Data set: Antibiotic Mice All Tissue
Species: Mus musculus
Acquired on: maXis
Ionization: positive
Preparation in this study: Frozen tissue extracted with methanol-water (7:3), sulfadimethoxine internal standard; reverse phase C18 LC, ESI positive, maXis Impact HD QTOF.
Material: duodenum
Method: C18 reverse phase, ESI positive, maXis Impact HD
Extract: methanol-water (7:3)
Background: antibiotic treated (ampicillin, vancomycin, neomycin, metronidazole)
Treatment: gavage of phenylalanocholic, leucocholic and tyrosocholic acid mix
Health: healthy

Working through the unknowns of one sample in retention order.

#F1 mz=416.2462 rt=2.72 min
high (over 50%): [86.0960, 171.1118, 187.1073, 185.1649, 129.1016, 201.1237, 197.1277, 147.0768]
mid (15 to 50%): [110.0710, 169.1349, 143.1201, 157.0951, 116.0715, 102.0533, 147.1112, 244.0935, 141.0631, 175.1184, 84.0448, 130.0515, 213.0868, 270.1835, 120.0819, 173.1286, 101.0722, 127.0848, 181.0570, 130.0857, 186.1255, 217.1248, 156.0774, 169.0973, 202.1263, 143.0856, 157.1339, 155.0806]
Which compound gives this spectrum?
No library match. Formula: undetermined. By mass alone: 157.1339 C8H17N2O+, 143.0856 C11H11+, 116.0715 C5H10NO2+, 86.0960 C5H12N+, 84.0448 C4H6NO+. Possible markers: 86.0960 (leucine or isoleucine immonium), 84.0448 (glutamate or glutamine fragment).

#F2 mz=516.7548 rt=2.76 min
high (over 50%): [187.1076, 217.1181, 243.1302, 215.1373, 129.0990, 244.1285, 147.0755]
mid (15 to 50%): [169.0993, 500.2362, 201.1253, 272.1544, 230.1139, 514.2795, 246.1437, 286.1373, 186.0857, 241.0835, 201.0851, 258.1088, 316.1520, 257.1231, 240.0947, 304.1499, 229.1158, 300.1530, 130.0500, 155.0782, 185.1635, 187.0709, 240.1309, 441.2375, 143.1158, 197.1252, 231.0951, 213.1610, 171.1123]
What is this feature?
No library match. Formula: undetermined. By mass alone: 147.0755 C5H11N2O3+, 130.0500 C5H8NO3+.

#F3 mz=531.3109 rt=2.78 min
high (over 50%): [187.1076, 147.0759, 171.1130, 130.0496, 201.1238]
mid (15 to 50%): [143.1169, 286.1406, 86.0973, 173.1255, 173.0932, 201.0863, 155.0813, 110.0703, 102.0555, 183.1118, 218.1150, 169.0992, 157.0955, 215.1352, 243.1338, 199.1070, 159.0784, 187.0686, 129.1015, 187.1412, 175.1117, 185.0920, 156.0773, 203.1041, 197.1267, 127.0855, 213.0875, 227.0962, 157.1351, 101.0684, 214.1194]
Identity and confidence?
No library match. Formula: undetermined. By mass alone: 130.0496 C5H8NO3+, 102.0555 C4H8NO2+, 86.0973 C5H12N+. Possible markers: 86.0973 (leucine or isoleucine immonium).

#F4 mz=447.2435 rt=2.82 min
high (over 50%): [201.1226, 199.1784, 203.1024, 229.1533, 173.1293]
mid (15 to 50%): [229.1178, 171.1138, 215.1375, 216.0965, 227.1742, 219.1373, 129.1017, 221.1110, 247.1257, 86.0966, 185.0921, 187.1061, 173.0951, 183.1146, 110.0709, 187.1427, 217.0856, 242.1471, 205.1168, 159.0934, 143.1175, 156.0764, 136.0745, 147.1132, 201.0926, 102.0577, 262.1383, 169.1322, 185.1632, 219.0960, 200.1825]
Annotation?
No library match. Formula: undetermined. By mass alone: 86.0966 C5H12N+. Possible markers: 86.0966 (leucine or isoleucine immonium).

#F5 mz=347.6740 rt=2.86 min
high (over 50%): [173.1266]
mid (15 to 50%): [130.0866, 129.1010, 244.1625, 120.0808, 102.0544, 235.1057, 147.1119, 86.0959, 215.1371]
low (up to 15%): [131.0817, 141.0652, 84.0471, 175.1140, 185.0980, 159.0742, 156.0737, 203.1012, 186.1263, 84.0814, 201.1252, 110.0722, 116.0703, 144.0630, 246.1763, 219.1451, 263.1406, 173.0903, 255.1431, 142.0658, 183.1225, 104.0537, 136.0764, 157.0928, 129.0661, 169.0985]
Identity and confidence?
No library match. Formula: undetermined. By mass alone: 147.1119 C6H15N2O2+, 142.0658 C10H8N+, 141.0652 C6H9N2O2+, 136.0764 C8H10NO+, 130.0866 C6H12NO2+, 120.0808 C8H10N+, 116.0703 C5H10NO2+, 102.0544 C4H8NO2+, 86.0959 C5H12N+, 84.0814 C5H10N+. Possible markers: 120.0808 (phenylalanine immonium), 86.0959 (leucine or isoleucine immonium).

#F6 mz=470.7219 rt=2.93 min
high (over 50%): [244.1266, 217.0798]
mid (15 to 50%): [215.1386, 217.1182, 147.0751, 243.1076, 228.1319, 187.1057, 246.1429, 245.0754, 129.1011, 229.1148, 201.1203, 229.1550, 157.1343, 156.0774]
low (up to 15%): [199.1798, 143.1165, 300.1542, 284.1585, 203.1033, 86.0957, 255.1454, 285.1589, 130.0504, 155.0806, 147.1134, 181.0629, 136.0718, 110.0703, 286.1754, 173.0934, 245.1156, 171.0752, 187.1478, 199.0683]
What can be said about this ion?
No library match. Formula: undetermined. By mass alone: 157.1343 C8H17N2O+, 147.0751 C5H11N2O3+, 130.0504 C5H8NO3+, 86.0957 C5H12N+.

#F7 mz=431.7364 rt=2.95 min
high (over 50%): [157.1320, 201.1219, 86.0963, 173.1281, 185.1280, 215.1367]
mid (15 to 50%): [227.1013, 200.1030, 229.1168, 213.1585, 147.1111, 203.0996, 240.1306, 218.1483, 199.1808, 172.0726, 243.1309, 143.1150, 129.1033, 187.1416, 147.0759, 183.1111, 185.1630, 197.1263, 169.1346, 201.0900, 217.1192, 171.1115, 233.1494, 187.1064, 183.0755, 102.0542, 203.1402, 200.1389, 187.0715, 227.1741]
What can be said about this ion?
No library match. Formula: undetermined. By mass alone: 102.0542 C4H8NO2+, 86.0963 C5H12N+. Possible markers: 86.0963 (leucine or isoleucine immonium).

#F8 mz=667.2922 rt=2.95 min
high (over 50%): [350.1341 [C16H20N3O6+], 293.1152, 136.0757 [C8H10NO+]]
mid (15 to 50%): [129.1021 [C6H13N2O+], 201.0856 [C8H13N2O4+], 265.1182, 421.2074, 157.0980 [C7H13N2O2+], 219.0939, 229.1157 [C8H15N5O3+•], 266.1222, 187.0716, 286.1328 [C19H16N3+], 226.1530, 622.0258, 268.1269, 159.0793 [C11H11O+], 183.1466, 294.1144, 231.0992]
low (up to 15%): [156.0737, 227.0984 [C5H15N4O6+], 235.1063 [C12H15N2O3+], 258.1424, 201.1225 [C9H17N2O3+], 403.1766, 185.0923 [C8H13N2O3+], 203.0984, 185.1290 [C9H17N2O2+], 213.1237 [C10H17N2O3+], 167.0784, 86.0985, 228.1304 [C5H18N5O5+], 169.1286, 667.2859 [C29H43N6O12+ precursor], 202.0910]
Identity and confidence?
C29H43N6O12+; most likely C29H42N6O12 as [M+H]+. No structure assigned. This scan alone may not settle the call. Estimated probability 0.87.
Ranked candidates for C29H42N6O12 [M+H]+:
  15% CC(NC(=O)C(CCC(=O)O)NC(=O)C(NC(=O)CNC(=O)C(CCC(=O)O)NC(=O)C(N)Cc1ccc(O)cc1)C(C)C)C(=O)O (in silico)
  85% other

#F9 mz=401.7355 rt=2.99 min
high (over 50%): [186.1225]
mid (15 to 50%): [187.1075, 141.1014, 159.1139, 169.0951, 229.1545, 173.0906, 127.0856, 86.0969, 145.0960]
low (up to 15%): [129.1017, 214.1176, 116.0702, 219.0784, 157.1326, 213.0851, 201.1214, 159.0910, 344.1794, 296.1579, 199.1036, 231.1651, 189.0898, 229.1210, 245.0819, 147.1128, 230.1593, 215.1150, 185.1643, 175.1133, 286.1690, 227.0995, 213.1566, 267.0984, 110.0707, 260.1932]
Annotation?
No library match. Formula: undetermined. By mass alone: 159.0910 C10H11N2+, 145.0960 C6H13N2O2+, 116.0702 C5H10NO2+, 86.0969 C5H12N+. Possible markers: 86.0969 (leucine or isoleucine immonium).

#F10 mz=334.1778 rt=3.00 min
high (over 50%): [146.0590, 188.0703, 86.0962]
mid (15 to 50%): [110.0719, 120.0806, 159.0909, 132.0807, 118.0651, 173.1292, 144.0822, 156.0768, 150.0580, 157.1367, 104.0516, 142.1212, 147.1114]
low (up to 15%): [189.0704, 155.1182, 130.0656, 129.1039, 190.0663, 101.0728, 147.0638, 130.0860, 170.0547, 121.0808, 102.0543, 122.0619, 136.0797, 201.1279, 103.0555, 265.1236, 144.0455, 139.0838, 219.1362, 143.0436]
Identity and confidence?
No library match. Formula: undetermined. By mass alone: 159.0909 C10H11N2+, 155.1182 C8H15N2O+, 147.1114 C6H15N2O2+, 143.0436 C5H7N2O3+, 132.0807 C9H10N+, 130.0656 C9H8N+, 120.0806 C8H10N+, 118.0651 C8H8N+, 102.0543 C4H8NO2+, 86.0962 C5H12N+. Possible markers: 159.0909 (tryptophan immonium), 120.0806 (phenylalanine immonium), 86.0962 (leucine or isoleucine immonium).

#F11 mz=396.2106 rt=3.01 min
high (over 50%): [187.1443 [C9H19N2O2+]]
mid (15 to 50%): [86.0960 [C5H12N+], 142.1201, 136.0758 [C8H10NO+], 143.1165 [C7H15N2O+], 101.0714 [C4H9N2O+]]
low (up to 15%): [120.0793 [C8H10N+], 110.0711 [C5H8N3+], 129.1020 [C6H13N2O+], 157.0606 [C6H9N2O3+], 182.0806 [C9H12NO3+], 167.0828, 84.0781, 188.1427 [C13H18N+], 147.0456, 116.0672, 201.1216 [C9H17N2O3+ loss of C10H13NO3], 129.0628, 173.1283 [C8H17N2O2+], 130.0484 [C5H8NO3+], 144.0597, 217.0784, 130.0889, 171.1129 [C8H15N2O2+], 156.0735, 84.0446 [C4H6NO+], 177.1012 [C10H13N2O+], 169.1354, 132.0988, 141.0638, 141.0960, 102.0551, 115.0460, 196.1450, 203.0635, 126.0908]
Identity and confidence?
C19H30N3O6+; most likely C19H29N3O6 as [M+H]+. No structure assigned. Class: Polypeptides. Estimated probability 0.93.
Ranked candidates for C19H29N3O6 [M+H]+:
  8% Thr-Ile-Tyr, CCC(C)C(NC(=O)C(N)C(C)O)C(=O)NC(Cc1ccc(O)cc1)C(=O)O
  7% Thr-Leu-Tyr, CC(C)CC(NC(=O)C(N)C(C)O)C(=O)NC(Cc1ccc(O)cc1)C(=O)O
  85% other

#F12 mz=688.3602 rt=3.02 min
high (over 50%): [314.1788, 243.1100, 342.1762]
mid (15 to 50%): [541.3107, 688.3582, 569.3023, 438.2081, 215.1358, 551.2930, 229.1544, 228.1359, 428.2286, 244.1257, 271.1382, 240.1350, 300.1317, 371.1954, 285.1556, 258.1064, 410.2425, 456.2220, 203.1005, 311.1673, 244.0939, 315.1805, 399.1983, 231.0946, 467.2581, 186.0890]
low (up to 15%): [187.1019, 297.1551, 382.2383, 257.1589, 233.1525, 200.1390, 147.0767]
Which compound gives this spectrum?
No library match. Formula: undetermined.

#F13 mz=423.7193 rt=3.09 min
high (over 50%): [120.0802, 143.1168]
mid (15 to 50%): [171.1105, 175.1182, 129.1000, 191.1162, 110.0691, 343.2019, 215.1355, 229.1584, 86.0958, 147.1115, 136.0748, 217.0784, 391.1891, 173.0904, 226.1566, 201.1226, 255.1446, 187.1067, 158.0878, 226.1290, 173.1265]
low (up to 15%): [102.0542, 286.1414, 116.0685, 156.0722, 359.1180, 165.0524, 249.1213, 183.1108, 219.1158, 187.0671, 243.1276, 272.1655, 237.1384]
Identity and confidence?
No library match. Formula: undetermined. By mass alone: 147.1115 C6H15N2O2+, 120.0802 C8H10N+, 102.0542 C4H8NO2+, 86.0958 C5H12N+. Possible markers: 120.0802 (phenylalanine immonium), 86.0958 (leucine or isoleucine immonium).

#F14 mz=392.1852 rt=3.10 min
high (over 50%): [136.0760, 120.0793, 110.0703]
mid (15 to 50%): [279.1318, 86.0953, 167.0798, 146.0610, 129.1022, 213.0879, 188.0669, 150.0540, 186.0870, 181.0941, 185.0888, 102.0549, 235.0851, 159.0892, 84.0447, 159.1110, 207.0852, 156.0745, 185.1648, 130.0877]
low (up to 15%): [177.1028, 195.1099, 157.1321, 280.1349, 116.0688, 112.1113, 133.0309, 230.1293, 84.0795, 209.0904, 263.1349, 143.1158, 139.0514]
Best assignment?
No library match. Formula: undetermined. By mass alone: 136.0760 C8H10NO+, 112.1113 C7H14N+, 102.0549 C4H8NO2+, 86.0953 C5H12N+, 84.0795 C5H10N+, 84.0447 C4H6NO+. Possible markers: 136.0760 (tyrosine immonium), 86.0953 (leucine or isoleucine immonium), 84.0447 (glutamate or glutamine fragment).

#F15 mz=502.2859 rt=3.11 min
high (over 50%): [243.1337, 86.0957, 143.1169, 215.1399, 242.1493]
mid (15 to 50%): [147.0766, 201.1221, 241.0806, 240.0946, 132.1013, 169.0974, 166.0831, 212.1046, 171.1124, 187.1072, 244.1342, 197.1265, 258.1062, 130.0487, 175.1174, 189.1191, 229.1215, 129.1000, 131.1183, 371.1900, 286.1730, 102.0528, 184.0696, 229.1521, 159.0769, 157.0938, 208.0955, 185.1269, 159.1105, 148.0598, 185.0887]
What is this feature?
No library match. Formula: undetermined. By mass alone: 131.1183 C6H15N2O+, 86.0957 C5H12N+. Possible markers: 86.0957 (leucine or isoleucine immonium).

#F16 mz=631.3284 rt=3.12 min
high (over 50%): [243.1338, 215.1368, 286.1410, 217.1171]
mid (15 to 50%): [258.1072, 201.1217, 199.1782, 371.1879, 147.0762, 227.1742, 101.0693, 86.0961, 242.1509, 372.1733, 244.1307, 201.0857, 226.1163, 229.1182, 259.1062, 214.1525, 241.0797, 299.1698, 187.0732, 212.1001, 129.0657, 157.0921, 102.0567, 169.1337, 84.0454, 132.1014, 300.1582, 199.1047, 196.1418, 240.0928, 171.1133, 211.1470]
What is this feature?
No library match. Formula: undetermined. By mass alone: 86.0961 C5H12N+, 84.0454 C4H6NO+. Possible markers: 86.0961 (leucine or isoleucine immonium), 84.0454 (glutamate or glutamine fragment).
